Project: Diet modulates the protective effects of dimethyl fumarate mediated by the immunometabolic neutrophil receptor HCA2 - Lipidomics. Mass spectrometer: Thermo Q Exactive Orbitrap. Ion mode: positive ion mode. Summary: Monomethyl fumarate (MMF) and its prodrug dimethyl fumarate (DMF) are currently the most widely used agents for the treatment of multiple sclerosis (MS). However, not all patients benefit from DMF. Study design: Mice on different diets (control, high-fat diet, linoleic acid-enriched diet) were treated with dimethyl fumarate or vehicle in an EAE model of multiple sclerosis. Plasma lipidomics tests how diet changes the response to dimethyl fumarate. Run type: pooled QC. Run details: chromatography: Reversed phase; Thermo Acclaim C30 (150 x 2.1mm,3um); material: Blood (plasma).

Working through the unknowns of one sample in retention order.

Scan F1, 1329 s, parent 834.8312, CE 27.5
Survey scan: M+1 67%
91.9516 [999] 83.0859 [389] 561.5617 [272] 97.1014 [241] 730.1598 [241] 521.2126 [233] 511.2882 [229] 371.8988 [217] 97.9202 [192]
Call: Fragments with one fitting formula: 97.1014 C7H13+, 83.0859 C6H11+.

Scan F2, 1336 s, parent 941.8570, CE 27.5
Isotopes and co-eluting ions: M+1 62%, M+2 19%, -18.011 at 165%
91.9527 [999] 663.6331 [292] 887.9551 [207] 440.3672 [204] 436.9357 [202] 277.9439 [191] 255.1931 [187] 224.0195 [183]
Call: Ion formula probably C59H114NaO6+. This ion alone may not settle the call.

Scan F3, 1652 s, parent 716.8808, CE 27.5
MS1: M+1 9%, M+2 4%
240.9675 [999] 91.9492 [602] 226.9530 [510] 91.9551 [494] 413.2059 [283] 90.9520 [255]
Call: Reads as salt cluster ion (C11H12O20Na11+). (p = 0.66)

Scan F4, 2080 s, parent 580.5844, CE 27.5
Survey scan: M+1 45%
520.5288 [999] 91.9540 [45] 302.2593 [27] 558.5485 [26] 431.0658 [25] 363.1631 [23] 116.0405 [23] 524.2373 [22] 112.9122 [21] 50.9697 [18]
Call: Likely inorganic or metal-containing ion. (p = 0.65)

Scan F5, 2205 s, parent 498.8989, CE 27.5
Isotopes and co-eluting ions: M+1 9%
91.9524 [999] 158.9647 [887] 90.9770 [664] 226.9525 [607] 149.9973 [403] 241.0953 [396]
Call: Likely inorganic or metal-containing ion. (p = 0.80)

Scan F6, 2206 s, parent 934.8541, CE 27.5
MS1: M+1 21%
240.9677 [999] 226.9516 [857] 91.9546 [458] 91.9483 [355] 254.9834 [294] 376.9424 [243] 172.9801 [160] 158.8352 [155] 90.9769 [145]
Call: Reads as salt cluster ion (C15H17O26Na14+). (p = 0.52)
